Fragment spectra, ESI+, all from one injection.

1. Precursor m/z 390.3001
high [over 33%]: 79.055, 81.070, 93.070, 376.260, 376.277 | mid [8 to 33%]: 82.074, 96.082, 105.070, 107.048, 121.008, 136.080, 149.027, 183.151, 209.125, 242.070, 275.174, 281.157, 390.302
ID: Best ion formula, uncertain: C24H40NO3+. Some main peaks are unassigned, so the spectrum may be mixed. RT = 4.4 min

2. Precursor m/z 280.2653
high [over 33%]: 79.055 [C6H7+], 81.070 [C6H9+], 83.086 [C6H11+], 91.056 [C7H7+], 93.070 [C7H9+], 95.085 [C7H11+], 263.236 [C18H31O+ loss of NH3] | mid [8 to 33%]: 86.060 [C4H8NO+], 97.102 [C7H13+], 105.071 [C8H9+], 109.099 [C8H13+], 119.086 [C9H11+], 121.103 [C9H13+], 123.116 [C9H15+], 134.105, 161.135, 245.230 [C18H29+ loss of H2O + NH3], 280.263 [precursor]
ID: Ion formula C18H34NO+; adduct and structure open. (p = 0.99). RT = 4.5 min

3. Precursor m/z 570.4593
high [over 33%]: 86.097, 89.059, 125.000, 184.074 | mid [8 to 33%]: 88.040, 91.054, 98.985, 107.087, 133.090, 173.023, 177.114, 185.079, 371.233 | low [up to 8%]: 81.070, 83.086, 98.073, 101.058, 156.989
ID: Fragments with one fitting formula: 107.087 C8H11+, 89.059 C4H9O2+, 88.040 C3H6NO2+, 86.097 C5H12N+, 83.086 C6H11+. RT = 4.6 min

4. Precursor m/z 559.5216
high [over 33%]: 79.054 [C6H7+], 81.069 [C6H9+], 83.085 [C6H11+], 95.085 [C7H11+], 263.233 | mid [8 to 33%]: 91.053 [C7H7+], 93.071 [C7H9+], 96.091, 97.064 [C6H9O+], 97.103 [C7H13+], 100.077 [C5H10NO+], 105.071 [C8H9+], 109.101 [C8H13+], 119.088, 175.151, 198.189, 245.229 [C18H29+], 280.268
ID: Tentatively the lipid FA 18:2 amide (C18H33NO, [2M+H]+). This ion alone may not settle the call. (p = 0.59). RT = 4.6 min

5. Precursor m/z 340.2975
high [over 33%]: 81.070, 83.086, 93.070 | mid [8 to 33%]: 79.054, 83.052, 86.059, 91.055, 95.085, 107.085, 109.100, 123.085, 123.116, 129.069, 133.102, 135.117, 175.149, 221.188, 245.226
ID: Fragments with one fitting formula: 86.059 C4H8NO+, 83.086 C6H11+. Ranked ion formulas (unconfirmed): C19H38N3O2+ (score 0.16, explains 87%); C24H38N+ (score 0.10, explains 74%). RT = 4.6 min

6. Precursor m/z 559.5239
high [over 33%]: 81.070 [C6H9+], 83.085 [C6H11+], 93.069 [C7H9+], 95.087 [C7H11+], 121.100 [C9H13+], 147.116 [C11H15+], 263.236 [C18H31O+], 280.264 [C18H34NO+] | mid [8 to 33%]: 79.053 [C6H7+], 105.072 [C8H9+], 107.089, 109.100 [C8H13+], 123.114, 128.106 [C7H14NO+], 133.102 [C10H13+], 153.130, 165.166 [C12H21+], 245.226 [C18H29+]
ID: Best ion formula, uncertain: C36H67N2O2+. This ion alone may not settle the call. (p = 0.70). RT = 4.6 min

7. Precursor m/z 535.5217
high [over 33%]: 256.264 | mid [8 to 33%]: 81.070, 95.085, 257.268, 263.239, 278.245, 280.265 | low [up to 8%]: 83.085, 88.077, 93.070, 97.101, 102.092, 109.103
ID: Ranked ion formulas (unconfirmed): C34H67N2O2+ (score 0.65, explains 86%). Under C34H67N2O2+: peaks explained: 280.265 C18H34NO+, 278.245 C18H32NO+, 263.239 C18H31O+, 256.264 C16H34NO+, 109.103 C8H13+, 102.092 C5H12NO+, 97.101 C7H13+, 95.085 C7H11+, 93.070 C7H9+, 88.077 C4H10NO+, 83.085 C6H11+, 81.070 C6H9+. RT = 4.7 min

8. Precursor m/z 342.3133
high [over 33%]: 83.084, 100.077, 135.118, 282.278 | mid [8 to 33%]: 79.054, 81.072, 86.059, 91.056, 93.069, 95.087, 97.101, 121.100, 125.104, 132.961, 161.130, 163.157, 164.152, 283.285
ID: Fragments with one fitting formula: 135.118 C10H15+, 97.101 C7H13+, 95.087 C7H11+, 86.059 C4H8NO+, 83.084 C6H11+, 81.072 C6H9+. Ranked ion formulas (unconfirmed): C19H40N3O2+ (score 0.09, explains 79%). RT = 4.8 min

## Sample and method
Organism or sample type: Mus musculus
MS platform: maXis
Study design: Mice were infected with Leishmania major in the footpad, and infected and uninfected footpad tissue was collected to profile host metabolite changes in cutaneous leishmaniasis. Tissue was extracted with aqueous and organic solvents and analysed by untargeted LC-MS/MS.
Preparation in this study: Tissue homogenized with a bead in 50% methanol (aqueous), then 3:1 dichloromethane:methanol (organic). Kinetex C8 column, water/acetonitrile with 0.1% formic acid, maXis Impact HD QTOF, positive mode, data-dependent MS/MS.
Run details: material: footpad tissue
Study: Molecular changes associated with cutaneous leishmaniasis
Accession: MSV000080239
